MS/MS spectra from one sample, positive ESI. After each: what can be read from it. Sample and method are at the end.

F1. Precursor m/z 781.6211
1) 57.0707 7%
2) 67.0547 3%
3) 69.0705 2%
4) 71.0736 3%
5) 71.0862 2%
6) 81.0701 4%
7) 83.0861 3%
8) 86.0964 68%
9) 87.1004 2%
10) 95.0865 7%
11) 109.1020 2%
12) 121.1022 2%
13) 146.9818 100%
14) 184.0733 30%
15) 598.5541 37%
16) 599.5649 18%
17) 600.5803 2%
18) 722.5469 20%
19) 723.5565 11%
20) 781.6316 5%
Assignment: Fragment formulas: 722.5469 C40H78NNaO6P+, 146.9818 C2H5NaO4P+, 95.0865 C7H11+, 86.0964 C5H12N+. Likely formula C43H87N2O6P ([M+Na]+, ion C43H87N2NaO6P+). Estimated probability 0.74. RT = 406 s

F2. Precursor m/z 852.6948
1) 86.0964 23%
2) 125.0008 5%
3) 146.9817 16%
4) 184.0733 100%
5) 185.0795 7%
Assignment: Tentative composition C47H96N3NaO6P+. Another ion of the same compound would help confirm this. Estimated probability 0.79. RT = 404 s

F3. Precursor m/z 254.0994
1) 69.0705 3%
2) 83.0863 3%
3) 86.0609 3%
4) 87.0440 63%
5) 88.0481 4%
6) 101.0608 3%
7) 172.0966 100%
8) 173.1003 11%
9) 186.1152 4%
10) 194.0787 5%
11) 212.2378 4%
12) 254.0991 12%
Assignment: Fragment formulas: 194.0787 C8H13NNaO3+, 172.0966 C8H14NO3+, 87.0440 C4H7O2+. Tentatively 2-[acetyl(2-acetyloxyethyl)amino]ethyl acetate, CC(=O)OCCN(CCOC(C)=O)C(C)=O (C10H17NO5, [M+Na]+). Estimated probability 0.65. RT = 403 s.
Chance of each structure for C10H17NO5 [M+Na]+: 2-[acetyl(2-acetyloxyethyl)amino]ethyl acetate, CC(=O)OCCN(CCOC(C)=O)C(C)=O: 0.65 | other: 0.35

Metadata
Organism: Homo sapiens
Instrument: Q Exactive
Preparation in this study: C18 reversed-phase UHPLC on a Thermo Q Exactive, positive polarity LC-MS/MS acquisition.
Material: blood plasma
Method: C18 RP-UHPLC, positive mode, Q Exactive
Study: ONR HumanStudy
